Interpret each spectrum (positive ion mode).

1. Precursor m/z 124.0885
strong (>30%): 124.0877 [C6H10N3+ precursor]
weak (<5%): 83.0600 [C4H7N2+ (C2H3N lost)] 105.0439
Annotation: Best ion formula, uncertain: C6H10N3+. Confidence 0.64. Eluted at 8.2 min.

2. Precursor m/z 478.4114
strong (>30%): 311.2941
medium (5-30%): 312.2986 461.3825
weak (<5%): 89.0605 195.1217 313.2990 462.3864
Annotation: The ion is C26H56NO6+. Much of the strong signal is not assigned to this ion. Eluted at 8.2 min.

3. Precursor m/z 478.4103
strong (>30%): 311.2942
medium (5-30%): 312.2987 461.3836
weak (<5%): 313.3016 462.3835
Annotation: The ion is C26H56NO6+. Much of the strong signal is not assigned to this ion. Eluted at 8.2 min.

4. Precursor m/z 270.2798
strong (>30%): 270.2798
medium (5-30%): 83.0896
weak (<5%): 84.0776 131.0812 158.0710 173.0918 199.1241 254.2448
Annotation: The ion is C17H36NO+. This scan alone may not settle the call. Eluted at 8.2 min.

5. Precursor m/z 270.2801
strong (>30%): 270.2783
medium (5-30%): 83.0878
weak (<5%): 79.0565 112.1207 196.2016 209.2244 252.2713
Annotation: Best ion formula, uncertain: C17H36NO+. This scan alone may not settle the call. Eluted at 8.2 min.

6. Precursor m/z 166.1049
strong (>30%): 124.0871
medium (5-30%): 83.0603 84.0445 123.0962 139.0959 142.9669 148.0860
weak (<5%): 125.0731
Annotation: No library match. Formula: undetermined. Low-mass fragments fit 83.0603 C4H7N2+. Eluted at 8.3 min.

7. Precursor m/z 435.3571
strong (>30%): 98.9851 [H4O4P+]
medium (5-30%): 267.1688
weak (<5%): 85.0998 111.0821 164.9850 198.9897 199.1698 210.9870 222.0965 252.1512 255.2229 269.1758 289.0639 407.3262
Annotation: [M+H]+ of C24H51O4P; a weak lead is Tris(2-ethylhexyl)phosphate, CCCCC(CC)COP(=O)(OCC(CC)CCCC)OCC(CC)CCCC or something close to it. This scan alone may not settle the call. Confidence 0.60. Eluted at 8.4 min.
Possible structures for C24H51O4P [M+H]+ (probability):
  Tris(2-ethylhexyl)phosphate, CCCCC(CC)COP(=O)(OCC(CC)CCCC)OCC(CC)CCCC, p=0.46
  didodecyl hydrogen phosphate, CCCCCCCCCCCCOP(=O)(O)OCCCCCCCCCCCC, p=0.04
  other, p=0.50

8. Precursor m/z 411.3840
strong (>30%): 109.1019 [C8H13+]
medium (5-30%): 110.1015 127.1110 137.1324 [C10H17+] 155.1085 283.1845 391.1201 392.1390 393.3754 [C26H49O2+ (H2O lost)] 409.2220 409.3321 411.3814 [C26H51O3+ precursor]
weak (<5%): 267.2732 368.0940
Annotation: Likely formula C26H50O3 ([M+H]+, ion C26H51O3+). This scan alone may not settle the call. Confidence 0.74. Eluted at 8.4 min.
Possible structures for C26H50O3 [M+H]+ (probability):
  4-(oxolan-2-yl)butan-2-yl octadecanoate, CCCCCCCCCCCCCCCCCC(=O)OC(C)CCC1CCCO1, p=0.13
  other, p=0.87

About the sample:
Sample origin: Homo sapiens
Instrument: maXis
Study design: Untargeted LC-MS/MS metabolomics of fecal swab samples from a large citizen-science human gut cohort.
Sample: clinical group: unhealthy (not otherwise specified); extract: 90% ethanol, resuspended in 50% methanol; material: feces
Project: AmericanGut3K dataset
MassIVE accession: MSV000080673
